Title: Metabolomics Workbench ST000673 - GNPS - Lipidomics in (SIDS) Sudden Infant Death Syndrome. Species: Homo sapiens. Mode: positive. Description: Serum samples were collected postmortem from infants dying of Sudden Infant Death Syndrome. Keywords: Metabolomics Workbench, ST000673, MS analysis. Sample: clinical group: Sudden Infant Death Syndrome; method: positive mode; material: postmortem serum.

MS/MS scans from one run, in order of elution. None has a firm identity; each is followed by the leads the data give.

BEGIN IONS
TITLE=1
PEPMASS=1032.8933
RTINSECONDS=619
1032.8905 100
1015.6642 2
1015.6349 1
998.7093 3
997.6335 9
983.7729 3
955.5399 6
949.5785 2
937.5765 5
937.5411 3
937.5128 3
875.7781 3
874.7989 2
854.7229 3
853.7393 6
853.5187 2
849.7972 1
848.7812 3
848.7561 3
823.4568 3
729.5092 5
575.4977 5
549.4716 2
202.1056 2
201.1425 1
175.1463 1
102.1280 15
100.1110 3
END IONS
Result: Tentative composition C67H118NO6+.

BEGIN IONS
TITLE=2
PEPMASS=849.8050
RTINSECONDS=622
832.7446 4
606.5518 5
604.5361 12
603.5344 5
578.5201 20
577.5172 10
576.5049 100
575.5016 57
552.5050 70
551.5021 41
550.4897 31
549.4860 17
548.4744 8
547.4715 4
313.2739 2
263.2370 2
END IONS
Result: Tentative composition C53H105N2O5+. Another ion of the same compound would help confirm this. Much of the strong signal is not assigned to this ion.

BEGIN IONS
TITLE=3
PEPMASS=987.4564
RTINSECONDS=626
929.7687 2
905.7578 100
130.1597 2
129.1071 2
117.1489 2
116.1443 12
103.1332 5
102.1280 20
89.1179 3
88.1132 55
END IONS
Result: By mass alone: 116.1443 C7H18N+, 102.1280 C6H16N+. No formula scored well. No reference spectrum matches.

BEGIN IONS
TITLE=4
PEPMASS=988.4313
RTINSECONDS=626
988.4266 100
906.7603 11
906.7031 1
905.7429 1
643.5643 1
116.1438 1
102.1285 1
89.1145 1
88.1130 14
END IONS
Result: By mass alone: 116.1438 C7H18N+, 102.1285 C6H16N+, 88.1130 C5H14N+. No formula scored well. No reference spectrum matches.

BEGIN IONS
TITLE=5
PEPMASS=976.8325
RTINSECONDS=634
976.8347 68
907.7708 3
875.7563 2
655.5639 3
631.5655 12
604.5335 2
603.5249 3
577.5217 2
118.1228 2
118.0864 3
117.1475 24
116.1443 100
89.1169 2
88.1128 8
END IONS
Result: Tentative composition C63H110NO6+. Estimated probability 0.75.
Peaks: 631.5655 = C41H75O4+; 976.8347 = C63H110NO6+ precursor

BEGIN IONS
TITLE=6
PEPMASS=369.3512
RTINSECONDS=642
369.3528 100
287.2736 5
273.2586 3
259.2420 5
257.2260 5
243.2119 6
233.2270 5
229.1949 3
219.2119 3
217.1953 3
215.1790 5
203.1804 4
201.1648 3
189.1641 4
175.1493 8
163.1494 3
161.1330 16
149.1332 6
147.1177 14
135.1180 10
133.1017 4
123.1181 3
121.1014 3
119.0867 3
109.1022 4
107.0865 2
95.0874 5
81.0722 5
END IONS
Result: Tentatively Cholesterol, CC(C)CCCC(C)C1CCC2C3CC=C4CC(O)CCC4(C)C3CCC12C (C27H46O, [M+H-H2O]+). Class: Steroids and steroid derivatives. Estimated probability 0.61.
Possible structures for C27H46O [M+H-H2O]+ (probability): Cholesterol, CC(C)CCCC(C)C1CCC2C3CC=C4CC(O)CCC4(C)C3CCC12C 0.61; not listed 0.39
Peaks: 107.0865 = C8H11+; 121.1014 = C9H13+; 133.1017 = C10H13+; 147.1177 = C11H15+; 149.1332 = C11H17+; 161.1330 = C12H17+; 189.1641 = C14H21+; 201.1648 = C15H21+; 203.1804 = C15H23+; 215.1790 = C16H23+; 217.1953 = C16H25+; 219.2119 = C16H27+; 229.1949 = C17H25+; 233.2270 = C17H29+; 243.2119 = C18H27+; 257.2260 = C19H29+; 259.2420 = C19H31+; 273.2586 = C20H33+; 287.2736 = C21H35+; 369.3528 = C27H45+ precursor

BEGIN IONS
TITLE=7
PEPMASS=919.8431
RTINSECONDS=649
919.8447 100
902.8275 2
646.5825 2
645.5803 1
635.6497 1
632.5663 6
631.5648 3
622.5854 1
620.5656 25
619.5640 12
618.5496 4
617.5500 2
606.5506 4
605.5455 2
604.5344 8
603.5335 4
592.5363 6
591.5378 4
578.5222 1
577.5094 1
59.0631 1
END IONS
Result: Tentative composition C57H111N2O6+. Another ion of the same compound would help confirm this.

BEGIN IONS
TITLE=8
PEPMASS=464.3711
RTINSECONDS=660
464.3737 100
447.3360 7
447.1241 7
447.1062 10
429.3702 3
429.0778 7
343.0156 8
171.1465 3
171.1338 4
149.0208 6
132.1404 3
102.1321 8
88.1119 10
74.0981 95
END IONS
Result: Tentative composition C28H50NO4+. This scan alone may not settle the call.

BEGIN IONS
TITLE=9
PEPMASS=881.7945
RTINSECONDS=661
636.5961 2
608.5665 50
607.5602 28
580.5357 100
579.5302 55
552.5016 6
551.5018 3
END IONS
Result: Tentative composition C56H106NaO5+. Another ion of the same compound would help confirm this.

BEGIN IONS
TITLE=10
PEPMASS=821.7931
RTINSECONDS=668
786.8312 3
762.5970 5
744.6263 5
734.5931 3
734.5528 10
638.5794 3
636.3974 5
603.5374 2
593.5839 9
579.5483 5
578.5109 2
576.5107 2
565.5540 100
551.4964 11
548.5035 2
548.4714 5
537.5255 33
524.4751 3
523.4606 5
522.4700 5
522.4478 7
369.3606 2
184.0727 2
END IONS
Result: Tentative composition C53H105O5+.
Peaks: 537.5255 = C35H69O3+; 565.5540 = C37H73O3+; 593.5839 = C39H77O3+

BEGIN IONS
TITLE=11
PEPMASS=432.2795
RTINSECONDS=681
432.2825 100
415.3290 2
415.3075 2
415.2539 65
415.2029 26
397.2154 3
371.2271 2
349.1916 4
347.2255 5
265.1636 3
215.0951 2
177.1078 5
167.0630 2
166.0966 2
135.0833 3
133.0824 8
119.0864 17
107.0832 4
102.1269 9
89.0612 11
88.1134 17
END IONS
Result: Tentative composition C18H42NO10+. This spectrum alone may not be enough to confirm it. Estimated probability 0.63.
Possible structures for C18H38O10 [M+NH4]+ (probability): Nonaethylene glycol, OCCOCCOCCOCCOCCOCCOCCOCCOCCO 0.41; not listed 0.59
Peaks: 119.0864 = C9H11+; 415.2539 = C18H39O10+; 432.2825 = C18H42NO10+ precursor

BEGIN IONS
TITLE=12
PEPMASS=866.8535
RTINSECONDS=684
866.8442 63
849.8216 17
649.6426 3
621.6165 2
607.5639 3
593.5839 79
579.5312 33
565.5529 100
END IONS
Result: No formula scored well. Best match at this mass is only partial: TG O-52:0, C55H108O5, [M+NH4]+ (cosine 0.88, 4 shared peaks).

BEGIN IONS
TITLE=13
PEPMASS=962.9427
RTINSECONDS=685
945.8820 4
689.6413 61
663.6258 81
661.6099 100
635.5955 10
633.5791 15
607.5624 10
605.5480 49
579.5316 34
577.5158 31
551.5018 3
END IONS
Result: Tentative composition C62H124NO5+.

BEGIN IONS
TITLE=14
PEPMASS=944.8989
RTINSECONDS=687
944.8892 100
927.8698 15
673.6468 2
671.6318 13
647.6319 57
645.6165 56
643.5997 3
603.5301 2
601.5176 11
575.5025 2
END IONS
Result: Losses from the precursor: NH3 to 927.8698. No formula scored well. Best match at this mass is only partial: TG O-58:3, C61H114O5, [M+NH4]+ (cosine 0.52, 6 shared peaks). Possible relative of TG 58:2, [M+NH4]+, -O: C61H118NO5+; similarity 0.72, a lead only.

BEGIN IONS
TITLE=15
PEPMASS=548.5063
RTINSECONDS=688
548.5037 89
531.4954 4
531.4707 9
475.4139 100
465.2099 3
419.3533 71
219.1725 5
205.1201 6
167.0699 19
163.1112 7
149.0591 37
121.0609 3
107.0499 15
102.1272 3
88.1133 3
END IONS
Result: Likely Irganox 1076, CCCCCCCCCCCCCCCCCCOC(=O)CCc1cc(C(C)(C)C)c(O)c(C(C)(C)C)c1 or a close isomer (C35H62O3, [M+NH4]+). Class: Fatty Acyls. Estimated probability 0.90.
Possible structures for C35H62O3 [M+NH4]+ (probability): Irganox 1076, CCCCCCCCCCCCCCCCCCOC(=O)CCc1cc(C(C)(C)C)c(O)c(C(C)(C)C)c1 0.41; not listed 0.59
Peaks: 107.0499 = C7H7O+; 149.0591 = C9H9O2+; 163.1112 = C11H15O+; 167.0699 = C9H11O3+; 419.3533 = C27H47O3+; 475.4139 = C31H55O3+; 548.5037 = C35H66NO3+ precursor

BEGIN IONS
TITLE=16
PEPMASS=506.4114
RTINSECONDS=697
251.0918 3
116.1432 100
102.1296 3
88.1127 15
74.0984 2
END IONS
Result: By mass alone: 116.1432 C7H18N+, 88.1127 C5H14N+. No formula scored well. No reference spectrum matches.

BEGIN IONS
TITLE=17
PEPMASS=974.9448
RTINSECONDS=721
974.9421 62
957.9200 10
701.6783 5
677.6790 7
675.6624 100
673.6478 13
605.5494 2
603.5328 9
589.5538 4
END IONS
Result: Tentative composition C63H124NO5+.
Peaks: 673.6478 = C45H85O3+; 675.6624 = C45H87O3+; 677.6790 = C45H89O3+; 701.6783 = C47H89O3+; 957.9200 = C63H121O5+; 974.9421 = C63H124NO5+ precursor

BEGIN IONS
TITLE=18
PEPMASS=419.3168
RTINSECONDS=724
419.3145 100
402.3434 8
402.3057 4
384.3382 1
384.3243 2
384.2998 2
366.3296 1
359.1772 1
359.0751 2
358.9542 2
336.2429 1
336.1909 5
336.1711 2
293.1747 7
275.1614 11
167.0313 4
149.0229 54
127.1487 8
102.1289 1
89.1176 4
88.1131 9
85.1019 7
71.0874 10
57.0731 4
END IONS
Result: By mass alone: 127.1487 C9H19+, 88.1131 C5H14N+, 85.1019 C6H13+. No formula scored well. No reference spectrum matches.

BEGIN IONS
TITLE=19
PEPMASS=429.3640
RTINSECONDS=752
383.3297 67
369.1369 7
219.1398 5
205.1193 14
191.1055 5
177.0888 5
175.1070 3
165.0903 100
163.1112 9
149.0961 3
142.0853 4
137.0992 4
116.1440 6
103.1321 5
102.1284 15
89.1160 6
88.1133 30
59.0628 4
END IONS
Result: By mass alone: 116.1440 C7H18N+, 102.1284 C6H16N+. No formula scored well. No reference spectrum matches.
